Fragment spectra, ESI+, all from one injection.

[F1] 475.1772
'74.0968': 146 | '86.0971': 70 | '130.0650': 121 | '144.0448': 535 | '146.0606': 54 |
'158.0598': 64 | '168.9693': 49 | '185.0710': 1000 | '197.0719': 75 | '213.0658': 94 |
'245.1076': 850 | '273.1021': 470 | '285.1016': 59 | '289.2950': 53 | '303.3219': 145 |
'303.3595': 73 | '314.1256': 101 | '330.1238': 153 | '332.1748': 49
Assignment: Small ions: 130.0650 C9H8N+, 74.0968 C4H12N+. It comes off at 3.7 min.

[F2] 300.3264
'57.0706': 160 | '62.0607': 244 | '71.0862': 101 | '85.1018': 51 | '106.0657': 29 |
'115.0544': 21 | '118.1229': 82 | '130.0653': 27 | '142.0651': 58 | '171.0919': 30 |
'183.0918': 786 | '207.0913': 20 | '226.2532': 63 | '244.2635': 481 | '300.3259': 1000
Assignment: Precursor loses C4H8 to 244.2635. Assigned ions: 244.2635 C15H34NO+, 71.0862 C5H11+, 62.0607 C2H8NO+, 57.0706 C4H9+. Ion C19H42NO+, likely [M+H]+ of C19H41NO; structure open. Class: Organonitrogen compounds. It comes off at 4.9 min.

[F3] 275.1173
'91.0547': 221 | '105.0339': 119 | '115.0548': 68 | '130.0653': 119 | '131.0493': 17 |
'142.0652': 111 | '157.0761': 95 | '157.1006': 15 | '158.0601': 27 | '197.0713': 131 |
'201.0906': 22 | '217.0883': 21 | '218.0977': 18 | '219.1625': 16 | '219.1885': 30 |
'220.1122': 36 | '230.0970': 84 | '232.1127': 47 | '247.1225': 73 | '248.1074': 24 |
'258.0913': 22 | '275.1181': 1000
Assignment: Precursor loses CO to 247.1225, HNCO to 232.1127, CH3NO to 230.0970, C6H6 to 197.0713. Fragments: 197.0713 C12H9N2O+, 91.0547 C7H7+. Ion C18H15N2O+, likely [M+H]+ of C18H14N2O; structure open. It comes off at 4.6 min.

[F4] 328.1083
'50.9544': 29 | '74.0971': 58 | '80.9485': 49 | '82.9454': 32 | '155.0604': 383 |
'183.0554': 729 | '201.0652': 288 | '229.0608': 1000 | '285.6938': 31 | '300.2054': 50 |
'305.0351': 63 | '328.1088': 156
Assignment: Fragments: 201.0652 C11H9N2O2+, 183.0554 C11H7N2O+, 155.0604 C10H7N2+. The ion is C20H14N3O2+. It comes off at 4.6 min.

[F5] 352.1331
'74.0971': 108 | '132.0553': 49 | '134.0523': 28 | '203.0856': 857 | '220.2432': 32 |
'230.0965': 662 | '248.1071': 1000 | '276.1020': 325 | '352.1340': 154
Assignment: Candidate ion formulas, none certain: C24H18NO2+ 0.77. Assuming C24H18NO2+: assigned ions: 276.1020 C18H14NO2+, 248.1071 C17H14NO+, 230.0965 C17H12N+, 203.0856 C16H11+. It comes off at 4.8 min.

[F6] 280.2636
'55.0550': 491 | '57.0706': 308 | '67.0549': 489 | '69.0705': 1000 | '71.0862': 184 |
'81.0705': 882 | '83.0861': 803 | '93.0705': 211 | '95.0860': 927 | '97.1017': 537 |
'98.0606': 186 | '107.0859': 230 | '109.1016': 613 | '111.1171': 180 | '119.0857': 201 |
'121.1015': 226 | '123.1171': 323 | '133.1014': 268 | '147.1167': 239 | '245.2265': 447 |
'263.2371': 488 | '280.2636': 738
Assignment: Precursor loses NH3 to 263.2371, H2O + NH3 to 245.2265. Fragments: 109.1016 C8H13+, 97.1017 C7H13+, 95.0860 C7H11+, 83.0861 C6H11+, 81.0705 C6H9+, 69.0705 C5H9+. A weak lead: FA 18:2 amide, C18H33NO, [M+H]+. It comes off at 5.4 min.

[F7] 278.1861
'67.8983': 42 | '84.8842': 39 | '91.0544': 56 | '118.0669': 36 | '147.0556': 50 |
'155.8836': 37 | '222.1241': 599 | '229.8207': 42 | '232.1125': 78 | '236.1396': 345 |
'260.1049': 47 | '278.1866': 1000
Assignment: Precursor loses C3H6 to 236.1396, C4H8 to 222.1241. Main product ions: 236.1396 C12H18N3O2+, 222.1241 C11H16N3O2+. Tentative composition C15H24N3O2+. It comes off at 3.5 min.

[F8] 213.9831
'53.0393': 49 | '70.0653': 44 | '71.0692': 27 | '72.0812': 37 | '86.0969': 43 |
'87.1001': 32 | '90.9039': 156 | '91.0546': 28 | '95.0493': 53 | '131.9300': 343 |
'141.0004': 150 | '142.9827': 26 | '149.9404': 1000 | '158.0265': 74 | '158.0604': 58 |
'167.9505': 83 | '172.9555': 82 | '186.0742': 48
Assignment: Reads as inorganic or metal-containing ion. This scan alone may not settle the call. It comes off at 3.6 min.

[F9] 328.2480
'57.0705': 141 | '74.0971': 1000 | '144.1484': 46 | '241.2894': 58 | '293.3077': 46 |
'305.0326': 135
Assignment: Assigned ions: 74.0971 C4H12N+, 57.0705 C4H9+. Tentative composition C18H34NO4+. It comes off at 3.9 min.

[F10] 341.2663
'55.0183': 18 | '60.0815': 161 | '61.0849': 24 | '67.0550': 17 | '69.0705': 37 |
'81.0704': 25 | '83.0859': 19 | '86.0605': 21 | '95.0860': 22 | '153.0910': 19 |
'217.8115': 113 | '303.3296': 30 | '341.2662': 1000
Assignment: The ion is C18H38NaO4+. This ion alone may not settle the call. It comes off at 5.3 min.

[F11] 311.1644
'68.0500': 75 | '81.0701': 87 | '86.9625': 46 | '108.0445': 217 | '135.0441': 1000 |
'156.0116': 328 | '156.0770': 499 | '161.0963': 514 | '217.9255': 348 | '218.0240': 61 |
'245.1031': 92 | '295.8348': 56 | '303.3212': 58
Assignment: Assigned ions: 161.0963 C11H13O+, 135.0441 C8H7O2+, 81.0701 C6H9+. [M+H]+ of C20H22O3; a weak lead is Avobenzone, COc1ccc(C(=O)CC(=O)c2ccc(C(C)(C)C)cc2)cc1 or something close to it. Class: Linear 1,3-diarylpropanoids. It comes off at 5.1 min.
Possible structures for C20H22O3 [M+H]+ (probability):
  Avobenzone, COc1ccc(C(=O)CC(=O)c2ccc(C(C)(C)C)cc2)cc1 (0.39)
  not listed (0.61)

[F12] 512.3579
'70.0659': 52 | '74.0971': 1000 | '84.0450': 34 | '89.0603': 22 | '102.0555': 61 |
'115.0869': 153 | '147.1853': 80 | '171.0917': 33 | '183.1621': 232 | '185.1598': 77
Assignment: Small ions: 115.0869 C5H11N2O+, 102.0555 C4H8NO2+. It comes off at 5.0 min.

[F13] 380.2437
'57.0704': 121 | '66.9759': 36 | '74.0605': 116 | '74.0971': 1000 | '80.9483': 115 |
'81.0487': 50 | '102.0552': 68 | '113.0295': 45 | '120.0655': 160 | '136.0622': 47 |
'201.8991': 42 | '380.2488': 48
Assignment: Main product ions: 120.0655 C4H10NO3+, 74.0971 C4H12N+. Tentative composition C21H34NO5+. Class: Carboxylic acids and derivatives. It comes off at 4.6 min.

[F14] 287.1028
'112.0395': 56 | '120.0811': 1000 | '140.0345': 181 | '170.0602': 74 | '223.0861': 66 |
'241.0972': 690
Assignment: Precursor loses CH2O2 to 241.0972. Fragments: 241.0972 C14H13N2O2+, 170.0602 C11H8NO+, 140.0345 C6H6NO3+, 120.0811 C8H10N+. [M+H]+ of C15H14N2O4; best candidate, uncertain: O=C(NC(Cc1ccccc1)C(=O)O)c1ncccc1O. Class: Carboxylic acids and derivatives. It comes off at 3.7 min.
Possible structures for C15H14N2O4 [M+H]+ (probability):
  O=C(NC(Cc1ccccc1)C(=O)O)c1ncccc1O (0.69)
  not listed (0.31)

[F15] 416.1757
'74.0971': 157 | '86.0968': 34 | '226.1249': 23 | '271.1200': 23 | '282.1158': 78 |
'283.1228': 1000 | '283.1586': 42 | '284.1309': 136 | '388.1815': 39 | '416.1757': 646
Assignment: Unassigned. It comes off at 3.9 min.

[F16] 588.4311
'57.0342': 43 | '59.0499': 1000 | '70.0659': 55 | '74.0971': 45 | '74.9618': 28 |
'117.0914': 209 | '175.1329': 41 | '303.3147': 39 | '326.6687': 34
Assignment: Fragments: 117.0914 C6H13O2+, 59.0499 C3H7O+. Tentative composition C28H62NO11+. It comes off at 3.5 min.
Possible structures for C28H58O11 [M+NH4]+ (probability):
  COCC(O)COC(C)COC(C)COC(C)COC(C)COC(C)COC(C)COC(C)COC(C)CO (0.10)
  CC(O)COC(C)COC(C)COC(C)COC(C)COC(C)COC(C)COC(C)COC(C)COCO (in silico) (0.05)
  not listed (0.85)

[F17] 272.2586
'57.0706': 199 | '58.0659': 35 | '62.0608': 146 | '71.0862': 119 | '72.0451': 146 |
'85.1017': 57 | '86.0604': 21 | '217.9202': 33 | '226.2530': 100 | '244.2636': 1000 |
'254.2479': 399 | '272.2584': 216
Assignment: Precursor loses H2O to 254.2479, CO to 244.2636. Fragment formulas: 254.2479 C16H32NO+, 244.2636 C15H34NO+, 72.0451 C3H6NO+, 57.0706 C4H9+. Ion C16H34NO2+, likely [M+H]+ of C16H33NO2; structure open. It comes off at 5.2 min.

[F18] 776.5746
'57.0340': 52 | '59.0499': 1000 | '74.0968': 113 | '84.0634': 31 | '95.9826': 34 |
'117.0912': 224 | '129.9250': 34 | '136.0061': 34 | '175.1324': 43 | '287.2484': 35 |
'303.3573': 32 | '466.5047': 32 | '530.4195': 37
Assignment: Small ions: 117.0912 C6H13O2+, 74.0968 C4H12N+, 57.0340 C3H5O+. It comes off at 4.7 min.

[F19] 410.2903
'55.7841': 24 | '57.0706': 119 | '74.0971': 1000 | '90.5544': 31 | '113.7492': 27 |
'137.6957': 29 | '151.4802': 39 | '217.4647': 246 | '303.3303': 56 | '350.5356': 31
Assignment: Assigned ions: 74.0971 C4H12N+, 57.0706 C4H9+. Tentative composition C23H40NO5+. It comes off at 4.3 min.

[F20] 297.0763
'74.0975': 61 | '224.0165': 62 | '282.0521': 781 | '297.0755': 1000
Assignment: Tentative composition C17H13O5+. This scan alone may not settle the call. It comes off at 4.1 min.

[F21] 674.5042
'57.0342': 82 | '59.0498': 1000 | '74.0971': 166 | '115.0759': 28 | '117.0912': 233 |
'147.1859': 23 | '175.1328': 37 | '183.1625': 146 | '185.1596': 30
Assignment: Assigned ions: 117.0912 C6H13O2+, 59.0498 C3H7O+, 57.0342 C3H5O+. Likely PPG (11), CC(O)COC(C)COC(C)COC(C)COC(C)COC(C)COC(C)COC(C)COC(C)COC(C)COC(C)CO (C33H68O12, [M+NH4]+). Class: Organooxygen compounds. It comes off at 4.4 min.
Possible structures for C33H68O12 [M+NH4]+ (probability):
  PPG (11), CC(O)COC(C)COC(C)COC(C)COC(C)COC(C)COC(C)COC(C)COC(C)COC(C)COC(C)CO (0.88)
  not listed (0.12)

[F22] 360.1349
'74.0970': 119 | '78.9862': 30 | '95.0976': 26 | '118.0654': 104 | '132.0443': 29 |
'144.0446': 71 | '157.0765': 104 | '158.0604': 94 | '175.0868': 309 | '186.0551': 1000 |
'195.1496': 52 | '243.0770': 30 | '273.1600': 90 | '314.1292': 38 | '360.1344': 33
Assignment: Main product ions: 186.0551 C11H8NO2+, 175.0868 C10H11N2O+, 158.0604 C10H8NO+, 157.0765 C10H9N2+, 144.0446 C9H6NO+, 118.0654 C8H8N+. Ion C21H18N3O3+, likely [M+H]+ of C21H17N3O3; structure open. It comes off at 3.6 min.

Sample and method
Sample origin: Bacillus subtilis
Study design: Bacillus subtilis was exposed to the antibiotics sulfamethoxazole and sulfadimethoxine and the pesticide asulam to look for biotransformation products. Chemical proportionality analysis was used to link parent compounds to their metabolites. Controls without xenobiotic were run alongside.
Treatment: sulfadimethoxine
Dataset: ChemProp2-Xenobiotic Metabolism
